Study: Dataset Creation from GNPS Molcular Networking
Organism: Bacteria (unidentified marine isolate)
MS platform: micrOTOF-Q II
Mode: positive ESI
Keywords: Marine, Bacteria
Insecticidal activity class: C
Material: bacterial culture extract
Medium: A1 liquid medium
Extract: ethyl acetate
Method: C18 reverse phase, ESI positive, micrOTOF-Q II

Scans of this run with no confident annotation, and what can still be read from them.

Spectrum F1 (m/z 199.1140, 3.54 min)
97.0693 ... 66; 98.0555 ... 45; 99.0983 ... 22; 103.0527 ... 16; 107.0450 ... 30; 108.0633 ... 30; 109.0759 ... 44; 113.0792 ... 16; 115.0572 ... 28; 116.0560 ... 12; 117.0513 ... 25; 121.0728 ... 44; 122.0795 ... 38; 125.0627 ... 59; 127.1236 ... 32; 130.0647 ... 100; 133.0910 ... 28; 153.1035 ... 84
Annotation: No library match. Formula: undetermined. Small ions: 127.1236 C7H15N2+, 122.0795 C4H12NO3+.

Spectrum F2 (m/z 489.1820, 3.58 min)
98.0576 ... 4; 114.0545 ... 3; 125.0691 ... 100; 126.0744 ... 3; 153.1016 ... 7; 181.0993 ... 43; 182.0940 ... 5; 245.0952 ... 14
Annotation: Ion formula probably C20H33N4O6S2+. (p = 0.81).
Annotated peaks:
m/z 153.1016 C8H13N2O+
m/z 125.0691 C6H9N2O+
Candidates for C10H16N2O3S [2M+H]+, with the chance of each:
Cyclo(L-Pro-OMet), C[S+]([O-])CCC1NC(=O)C2CCCN2C1=O 0.30
something else 0.70

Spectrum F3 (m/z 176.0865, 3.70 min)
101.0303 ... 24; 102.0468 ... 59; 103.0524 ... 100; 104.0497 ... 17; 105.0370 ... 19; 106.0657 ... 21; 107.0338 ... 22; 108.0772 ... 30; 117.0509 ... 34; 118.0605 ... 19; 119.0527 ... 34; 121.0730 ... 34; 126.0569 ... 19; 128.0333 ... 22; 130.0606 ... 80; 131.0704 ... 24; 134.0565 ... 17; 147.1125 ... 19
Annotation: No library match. Formula: undetermined.

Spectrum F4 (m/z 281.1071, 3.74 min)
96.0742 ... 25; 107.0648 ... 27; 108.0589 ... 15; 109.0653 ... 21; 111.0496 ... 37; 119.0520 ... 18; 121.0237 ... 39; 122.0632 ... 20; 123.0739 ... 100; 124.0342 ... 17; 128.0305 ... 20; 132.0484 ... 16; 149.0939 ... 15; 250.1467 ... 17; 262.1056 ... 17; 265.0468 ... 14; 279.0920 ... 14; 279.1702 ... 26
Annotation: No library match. Formula: undetermined. Precursor loses C6H10O5 to 119.0520. Small ions: 109.0653 C7H9O+.

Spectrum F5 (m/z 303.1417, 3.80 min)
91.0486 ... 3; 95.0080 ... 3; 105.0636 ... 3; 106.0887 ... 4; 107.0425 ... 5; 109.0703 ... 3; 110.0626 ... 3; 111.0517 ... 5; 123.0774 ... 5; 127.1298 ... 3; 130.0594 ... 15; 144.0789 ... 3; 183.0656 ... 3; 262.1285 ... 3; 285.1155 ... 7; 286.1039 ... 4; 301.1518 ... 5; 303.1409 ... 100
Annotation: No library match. Formula: undetermined. Precursor loses C6H12O6 to 123.0774.

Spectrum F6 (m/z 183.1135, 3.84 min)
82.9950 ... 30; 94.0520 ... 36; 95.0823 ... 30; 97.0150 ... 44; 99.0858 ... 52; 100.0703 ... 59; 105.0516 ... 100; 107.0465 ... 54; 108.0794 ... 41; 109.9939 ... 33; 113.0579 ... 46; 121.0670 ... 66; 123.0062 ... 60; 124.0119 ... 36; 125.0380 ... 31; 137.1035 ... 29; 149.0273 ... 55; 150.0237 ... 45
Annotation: Ion formula probably C9H15N2O2+. Much of the strong signal is not assigned to this ion.

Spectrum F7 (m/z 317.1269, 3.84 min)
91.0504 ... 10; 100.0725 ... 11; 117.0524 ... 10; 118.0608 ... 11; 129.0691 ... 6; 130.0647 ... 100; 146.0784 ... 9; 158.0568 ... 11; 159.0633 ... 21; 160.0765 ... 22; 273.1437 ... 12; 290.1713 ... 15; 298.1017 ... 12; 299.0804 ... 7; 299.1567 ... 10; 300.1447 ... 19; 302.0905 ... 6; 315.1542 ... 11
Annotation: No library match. Formula: undetermined. Small ions: 130.0647 C9H8N+, 129.0691 C10H9+. Possible markers: 130.0647 (indole methylene).

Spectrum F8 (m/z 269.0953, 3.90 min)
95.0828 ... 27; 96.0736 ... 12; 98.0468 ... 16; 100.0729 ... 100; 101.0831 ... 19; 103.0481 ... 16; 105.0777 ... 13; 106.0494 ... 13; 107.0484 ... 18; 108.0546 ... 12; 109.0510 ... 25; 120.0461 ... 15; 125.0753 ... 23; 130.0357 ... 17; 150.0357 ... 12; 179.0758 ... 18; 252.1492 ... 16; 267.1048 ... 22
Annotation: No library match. Formula: undetermined. Small ions: 106.0494 C3H8NO3+.

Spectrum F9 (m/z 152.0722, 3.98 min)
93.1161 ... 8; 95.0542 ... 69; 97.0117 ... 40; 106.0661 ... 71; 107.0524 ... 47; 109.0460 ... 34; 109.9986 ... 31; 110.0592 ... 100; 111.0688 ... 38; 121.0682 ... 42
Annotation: C8H10NO2+; most likely C8H9NO2 as [M+H]+. No structure assigned. Much of the strong signal is not assigned to this ion.

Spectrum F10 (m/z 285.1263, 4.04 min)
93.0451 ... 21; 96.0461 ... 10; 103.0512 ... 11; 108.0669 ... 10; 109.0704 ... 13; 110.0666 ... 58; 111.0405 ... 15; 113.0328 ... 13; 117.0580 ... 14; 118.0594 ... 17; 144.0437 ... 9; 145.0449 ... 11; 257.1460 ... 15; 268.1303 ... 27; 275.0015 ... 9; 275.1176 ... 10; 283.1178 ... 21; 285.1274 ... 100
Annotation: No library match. Formula: undetermined. Small ions: 113.0328 C4H5N2O2+.

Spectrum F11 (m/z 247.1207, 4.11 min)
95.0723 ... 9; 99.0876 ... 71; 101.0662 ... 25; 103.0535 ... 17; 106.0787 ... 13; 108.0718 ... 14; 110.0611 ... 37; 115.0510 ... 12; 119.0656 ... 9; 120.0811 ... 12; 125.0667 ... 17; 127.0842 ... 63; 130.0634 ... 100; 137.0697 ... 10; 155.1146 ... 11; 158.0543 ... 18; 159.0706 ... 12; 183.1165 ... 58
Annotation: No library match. Formula: undetermined. Small ions: 120.0811 C8H10N+, 103.0535 C8H7+.

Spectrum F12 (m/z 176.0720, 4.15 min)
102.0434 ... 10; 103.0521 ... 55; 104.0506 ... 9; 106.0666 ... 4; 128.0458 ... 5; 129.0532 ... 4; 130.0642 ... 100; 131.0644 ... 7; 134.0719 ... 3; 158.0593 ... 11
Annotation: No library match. Formula: undetermined. Precursor loses H2O to 158.0593, CH2O2 to 130.0642.

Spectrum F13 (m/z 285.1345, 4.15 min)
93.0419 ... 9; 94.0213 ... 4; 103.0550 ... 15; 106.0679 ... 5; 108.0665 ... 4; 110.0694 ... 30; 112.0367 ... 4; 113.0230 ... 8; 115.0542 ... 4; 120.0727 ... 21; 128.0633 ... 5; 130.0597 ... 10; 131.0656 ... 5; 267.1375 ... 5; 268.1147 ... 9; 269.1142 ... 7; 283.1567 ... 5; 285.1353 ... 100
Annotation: Ion formula probably C15H17N4O2+. This scan alone may not settle the call.

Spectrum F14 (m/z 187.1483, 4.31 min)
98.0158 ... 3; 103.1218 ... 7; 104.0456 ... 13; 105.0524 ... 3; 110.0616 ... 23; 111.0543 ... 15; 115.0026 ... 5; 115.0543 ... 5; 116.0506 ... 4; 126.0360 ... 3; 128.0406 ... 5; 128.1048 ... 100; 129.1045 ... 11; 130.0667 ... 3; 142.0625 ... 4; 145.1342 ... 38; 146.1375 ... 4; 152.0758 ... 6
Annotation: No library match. Formula: undetermined.

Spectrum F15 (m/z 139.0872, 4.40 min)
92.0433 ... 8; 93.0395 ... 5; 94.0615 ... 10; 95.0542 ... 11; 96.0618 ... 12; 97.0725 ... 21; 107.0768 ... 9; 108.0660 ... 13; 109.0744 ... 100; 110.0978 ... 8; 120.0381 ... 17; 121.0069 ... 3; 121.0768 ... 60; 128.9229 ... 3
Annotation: Composition C7H11N2O+; not identified further. This scan alone may not settle the call.
